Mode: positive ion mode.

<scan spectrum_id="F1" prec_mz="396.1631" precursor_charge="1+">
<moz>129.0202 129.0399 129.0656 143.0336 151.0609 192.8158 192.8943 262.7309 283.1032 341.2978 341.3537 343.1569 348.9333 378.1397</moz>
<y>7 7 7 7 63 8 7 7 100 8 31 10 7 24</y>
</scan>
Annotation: No annotation. Retention 108 s.

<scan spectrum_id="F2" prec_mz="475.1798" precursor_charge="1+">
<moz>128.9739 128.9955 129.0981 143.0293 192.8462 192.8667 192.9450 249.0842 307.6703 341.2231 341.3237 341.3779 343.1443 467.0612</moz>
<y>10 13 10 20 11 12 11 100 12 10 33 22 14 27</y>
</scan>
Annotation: Ion formula probably C20H28N4NaO8+. This ion alone may not settle the call. Retention 147 s.

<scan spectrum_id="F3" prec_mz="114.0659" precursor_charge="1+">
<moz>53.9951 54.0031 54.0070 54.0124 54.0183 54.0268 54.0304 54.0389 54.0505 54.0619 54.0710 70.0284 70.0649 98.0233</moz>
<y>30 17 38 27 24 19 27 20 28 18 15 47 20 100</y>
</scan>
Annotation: Ion formula probably C4H8N3O+. This scan alone may not settle the call. Some main peaks are unassigned, so the spectrum may be mixed. Retention 157 s.

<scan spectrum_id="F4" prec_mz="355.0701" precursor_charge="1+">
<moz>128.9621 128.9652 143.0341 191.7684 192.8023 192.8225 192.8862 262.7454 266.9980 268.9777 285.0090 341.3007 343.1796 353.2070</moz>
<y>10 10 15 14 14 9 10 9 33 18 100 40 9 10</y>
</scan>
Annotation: Reads as siloxane background ion. This scan alone may not settle the call. Retention 120 s.

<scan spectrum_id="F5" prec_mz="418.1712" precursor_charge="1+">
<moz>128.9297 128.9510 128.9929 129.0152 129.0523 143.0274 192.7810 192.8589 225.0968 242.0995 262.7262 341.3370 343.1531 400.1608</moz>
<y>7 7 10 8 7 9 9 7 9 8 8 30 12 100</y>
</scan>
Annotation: Mass differences fit H2O to 400.1608. Retention 179 s.

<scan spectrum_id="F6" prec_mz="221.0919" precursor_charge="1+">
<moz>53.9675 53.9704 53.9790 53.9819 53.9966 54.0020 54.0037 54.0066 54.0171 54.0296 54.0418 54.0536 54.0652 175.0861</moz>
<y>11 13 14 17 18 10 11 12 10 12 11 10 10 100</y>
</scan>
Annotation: Mass differences fit CH2O2 to 175.0861. Tentatively 5-hydroxy-l-tryptophan, NC(Cc1c[nH]c2ccc(O)cc12)C(=O)O or a related isomer (C11H12N2O3, [M+H]+). Retention 137 s.

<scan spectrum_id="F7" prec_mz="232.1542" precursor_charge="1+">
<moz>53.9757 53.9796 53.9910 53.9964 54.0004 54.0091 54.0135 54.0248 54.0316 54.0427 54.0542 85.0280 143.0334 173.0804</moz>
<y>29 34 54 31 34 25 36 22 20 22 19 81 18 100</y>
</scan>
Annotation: Mass differences fit C3H9N to 173.0804. Peaks explained: 173.0804 C8H13O4+, 85.0280 C4H5O2+. The ion is C11H22NO4+. Some main peaks are unassigned, so the spectrum may be mixed. Retention 176 s.

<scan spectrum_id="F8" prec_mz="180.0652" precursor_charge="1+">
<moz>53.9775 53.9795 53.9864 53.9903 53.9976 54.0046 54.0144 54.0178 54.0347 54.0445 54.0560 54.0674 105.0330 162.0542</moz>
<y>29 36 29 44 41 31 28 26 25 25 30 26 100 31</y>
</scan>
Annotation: Mass differences fit H2O to 162.0542, C2H5NO2 to 105.0330. Tentatively Hippuric acid, O=C(O)CNC(=O)c1ccccc1 or a related isomer (C9H9NO3, [M+H]+). Some main peaks are unassigned, so the spectrum may be mixed. Retention 75 s.

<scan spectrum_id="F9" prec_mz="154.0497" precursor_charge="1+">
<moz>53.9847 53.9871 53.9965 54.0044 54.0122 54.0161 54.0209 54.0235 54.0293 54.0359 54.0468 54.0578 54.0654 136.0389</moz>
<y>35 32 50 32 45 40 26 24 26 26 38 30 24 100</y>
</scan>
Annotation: Mass differences fit H2O to 136.0389. Main product ions: 136.0389 C7H6NO2+, 53.9965 C2NO+. The ion is C7H8NO3+. Some main peaks are unassigned, so the spectrum may be mixed. Retention 147 s.

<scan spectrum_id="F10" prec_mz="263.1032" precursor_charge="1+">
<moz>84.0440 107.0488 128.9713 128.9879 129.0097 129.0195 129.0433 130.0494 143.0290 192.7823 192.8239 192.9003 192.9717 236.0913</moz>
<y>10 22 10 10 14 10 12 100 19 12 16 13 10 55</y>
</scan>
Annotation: Mass differences fit HCN to 236.0913. Likely formula C13H14N2O4 ([M+H]+, ion C13H15N2O4+). This scan alone may not settle the call. Retention 164 s.
Ranked candidates for C13H14N2O4 [M+H]+: pidolacetamol, CC(=O)Nc1ccc(OC(=O)C2CCC(=O)N2)cc1 (0.09); O=C1CCC(N2C(=O)C3CC=CCC3C2=O)C(=O)N1 (0.04); none of these (0.87)

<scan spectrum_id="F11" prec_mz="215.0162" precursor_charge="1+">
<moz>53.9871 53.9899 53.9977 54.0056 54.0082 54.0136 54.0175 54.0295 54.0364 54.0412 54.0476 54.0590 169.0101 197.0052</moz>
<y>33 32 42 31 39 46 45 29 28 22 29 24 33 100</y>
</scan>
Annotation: Mass differences fit H2O to 197.0052, CH2O2 to 169.0101. Likely formula C6H8O7 ([M+Na]+, ion C6H8NaO7+). Some main peaks are unassigned, so the spectrum may be mixed. Retention 65 s.

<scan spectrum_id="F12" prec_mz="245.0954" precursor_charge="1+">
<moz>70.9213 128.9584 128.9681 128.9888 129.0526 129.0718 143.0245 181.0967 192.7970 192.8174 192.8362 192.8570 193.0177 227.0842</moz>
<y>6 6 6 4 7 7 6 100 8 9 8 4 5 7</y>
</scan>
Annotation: Main product ions: 227.0842 C10H15N2O2S+, 181.0967 C9H13N2O2+. Likely formula C10H16N2O3S ([M+H]+, ion C10H17N2O3S+). Likely class: Carboxylic acids and derivatives. Retention 126 s.
Ranked candidates for C10H16N2O3S [M+H]+: Cyclo(L-Pro-OMet), C[S+]([O-])CCC1NC(=O)C2CCCN2C1=O (0.11); none of these (0.89)

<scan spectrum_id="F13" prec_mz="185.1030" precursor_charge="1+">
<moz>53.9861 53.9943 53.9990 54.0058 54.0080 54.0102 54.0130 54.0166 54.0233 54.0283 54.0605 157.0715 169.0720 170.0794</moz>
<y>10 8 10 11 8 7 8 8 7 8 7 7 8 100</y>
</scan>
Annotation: Fragments: 169.0720 C6H9N4O2+, 157.0715 C5H9N4O2+. Ion formula probably C7H13N4O2+. Retention 125 s.

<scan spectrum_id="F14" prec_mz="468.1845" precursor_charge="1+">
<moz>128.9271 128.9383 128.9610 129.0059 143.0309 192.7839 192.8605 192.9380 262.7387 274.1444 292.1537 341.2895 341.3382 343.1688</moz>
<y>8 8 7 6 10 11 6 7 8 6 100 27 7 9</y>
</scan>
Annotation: Ion formula probably C22H30NO10+. This scan alone may not settle the call. Retention 94 s.

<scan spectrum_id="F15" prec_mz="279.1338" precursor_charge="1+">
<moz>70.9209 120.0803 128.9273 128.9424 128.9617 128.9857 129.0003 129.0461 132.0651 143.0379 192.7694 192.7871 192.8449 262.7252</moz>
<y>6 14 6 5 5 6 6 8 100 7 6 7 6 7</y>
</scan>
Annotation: Fragments: 132.0651 C5H10NO3+, 120.0803 C8H10N+. Ion formula probably C14H19N2O4+. Retention 182 s.
Ranked candidates for C14H18N2O4 [M+H]+: NC(Cc1ccccc1)C(=O)N1CC(O)CC1C(=O)O (0.38); none of these (0.62)

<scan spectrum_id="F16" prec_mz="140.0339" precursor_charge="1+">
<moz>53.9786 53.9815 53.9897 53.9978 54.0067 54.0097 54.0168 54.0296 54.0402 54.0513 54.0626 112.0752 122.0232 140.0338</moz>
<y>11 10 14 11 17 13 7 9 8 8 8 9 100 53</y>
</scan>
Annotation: Mass differences fit H2O to 122.0232. Likely formula C6H5NO3 ([M+H]+, ion C6H6NO3+). Retention 116 s.

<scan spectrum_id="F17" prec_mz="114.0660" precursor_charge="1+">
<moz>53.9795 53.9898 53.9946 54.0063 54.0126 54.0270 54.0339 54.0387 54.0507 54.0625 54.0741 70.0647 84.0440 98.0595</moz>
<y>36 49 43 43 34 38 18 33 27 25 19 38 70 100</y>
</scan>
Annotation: The ion is C4H8N3O+. This scan alone may not settle the call. Some main peaks are unassigned, so the spectrum may be mixed. Retention 105 s.

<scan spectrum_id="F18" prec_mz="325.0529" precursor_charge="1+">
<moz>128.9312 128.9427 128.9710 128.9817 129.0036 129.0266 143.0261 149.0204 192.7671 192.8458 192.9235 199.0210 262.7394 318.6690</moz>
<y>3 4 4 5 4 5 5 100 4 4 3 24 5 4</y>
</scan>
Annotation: Mass differences fit C6H8O6 to 149.0204. Fragment formulas: 199.0210 C6H8NaO6+, 149.0204 C6H6NaO3+, 128.9817 C4HO5+. Likely formula C12H14O9 ([M+Na]+, ion C12H14NaO9+). Retention 125 s.

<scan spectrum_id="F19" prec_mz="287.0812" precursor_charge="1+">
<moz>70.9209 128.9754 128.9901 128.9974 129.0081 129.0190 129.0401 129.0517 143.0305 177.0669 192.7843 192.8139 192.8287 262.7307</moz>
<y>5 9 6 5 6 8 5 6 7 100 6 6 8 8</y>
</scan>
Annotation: Ion formula probably C9H21O6P2+. This scan alone may not settle the call. Retention 74 s.
Ranked candidates for C9H20O6P2 [M+H]+: CCC1(COP(C)(=O)OC)COP(C)(=O)OC1 (0.29); none of these (0.71)

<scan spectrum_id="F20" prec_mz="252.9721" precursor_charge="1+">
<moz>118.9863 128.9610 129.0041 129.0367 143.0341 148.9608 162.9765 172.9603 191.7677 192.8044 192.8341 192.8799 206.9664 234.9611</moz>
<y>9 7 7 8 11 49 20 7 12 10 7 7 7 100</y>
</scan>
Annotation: Mass differences fit H2O to 234.9611. Ion formula probably C6H7KNaO7+. This ion alone may not settle the call. Retention 66 s.

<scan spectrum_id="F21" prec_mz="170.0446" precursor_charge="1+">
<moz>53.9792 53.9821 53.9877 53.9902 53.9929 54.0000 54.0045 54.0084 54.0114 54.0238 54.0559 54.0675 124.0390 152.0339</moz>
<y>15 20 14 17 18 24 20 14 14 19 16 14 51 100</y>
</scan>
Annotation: Mass differences fit H2O to 152.0339, CH2O2 to 124.0390. Fragment formulas: 152.0339 C7H6NO3+, 124.0390 C6H6NO2+. Likely formula C7H7NO4 ([M+H]+, ion C7H8NO4+). Some main peaks are unassigned, so the spectrum may be mixed. Retention 179 s.

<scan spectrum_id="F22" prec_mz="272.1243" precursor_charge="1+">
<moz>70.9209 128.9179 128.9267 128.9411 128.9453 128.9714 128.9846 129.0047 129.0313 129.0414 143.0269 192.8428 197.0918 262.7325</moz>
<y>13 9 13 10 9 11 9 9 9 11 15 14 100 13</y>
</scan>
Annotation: Mass differences fit C2H5NO2 to 197.0918. Ion formula probably C11H18N3O5+. Retention 133 s.

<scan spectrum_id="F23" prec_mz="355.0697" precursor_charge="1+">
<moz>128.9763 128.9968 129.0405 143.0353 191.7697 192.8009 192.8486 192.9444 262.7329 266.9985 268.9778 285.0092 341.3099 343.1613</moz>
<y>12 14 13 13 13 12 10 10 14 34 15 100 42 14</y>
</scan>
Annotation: Reads as siloxane background ion. This scan alone may not settle the call. Retention 166 s.

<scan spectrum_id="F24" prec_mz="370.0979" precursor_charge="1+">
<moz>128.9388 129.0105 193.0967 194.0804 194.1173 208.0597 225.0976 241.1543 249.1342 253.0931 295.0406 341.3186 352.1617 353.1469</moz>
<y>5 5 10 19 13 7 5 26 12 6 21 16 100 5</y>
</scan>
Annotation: Ion formula probably C12H20NO12+. This ion alone may not settle the call. Some main peaks are unassigned, so the spectrum may be mixed. Retention 79 s.

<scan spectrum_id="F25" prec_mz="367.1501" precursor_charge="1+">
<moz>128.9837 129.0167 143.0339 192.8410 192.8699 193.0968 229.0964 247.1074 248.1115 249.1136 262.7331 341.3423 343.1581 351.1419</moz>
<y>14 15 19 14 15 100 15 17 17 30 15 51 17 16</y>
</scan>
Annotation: The ion is C17H23N2O7+. This scan alone may not settle the call. Retention 112 s.

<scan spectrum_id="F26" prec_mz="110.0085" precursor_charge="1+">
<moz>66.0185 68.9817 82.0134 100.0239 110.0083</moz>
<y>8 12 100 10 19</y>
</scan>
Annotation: Probably not a sample metabolite as such: magnesium adduct ion, MgC3H4NO2+. Retention 51 s.

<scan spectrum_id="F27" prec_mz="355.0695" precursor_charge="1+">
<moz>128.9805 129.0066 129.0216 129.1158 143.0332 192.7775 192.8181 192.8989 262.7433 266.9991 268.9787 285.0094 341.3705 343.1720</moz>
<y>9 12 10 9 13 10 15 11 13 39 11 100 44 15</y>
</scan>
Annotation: Reads as siloxane background ion. This scan alone may not settle the call. Retention 13 s.

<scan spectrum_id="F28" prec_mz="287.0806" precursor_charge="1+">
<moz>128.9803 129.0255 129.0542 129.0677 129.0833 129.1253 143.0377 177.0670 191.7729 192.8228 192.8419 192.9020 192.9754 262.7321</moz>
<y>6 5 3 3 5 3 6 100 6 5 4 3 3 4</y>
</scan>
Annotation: Ion formula probably C9H21O6P2+. This scan alone may not settle the call. Retention 6 s.
Ranked candidates for C9H20O6P2 [M+H]+: CCC1(COP(C)(=O)OC)COP(C)(=O)OC1 (0.24); none of these (0.76)

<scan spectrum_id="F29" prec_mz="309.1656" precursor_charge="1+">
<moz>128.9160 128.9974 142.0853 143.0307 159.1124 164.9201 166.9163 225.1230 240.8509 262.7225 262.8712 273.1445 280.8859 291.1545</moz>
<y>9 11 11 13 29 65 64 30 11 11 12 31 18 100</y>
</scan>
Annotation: Mass differences fit H2O to 291.1545, 2 H2O to 273.1445. Ion formula probably C12H25N2O7+. This scan alone may not settle the call. Retention 54 s.

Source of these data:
Sample origin: Homo sapiens
Instrument: LTQ Orbitrap
Treatment: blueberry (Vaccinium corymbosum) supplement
Time: 48 h
Method: positive ionization, DDA, LTQ Orbitrap
Material: urine
Dataset: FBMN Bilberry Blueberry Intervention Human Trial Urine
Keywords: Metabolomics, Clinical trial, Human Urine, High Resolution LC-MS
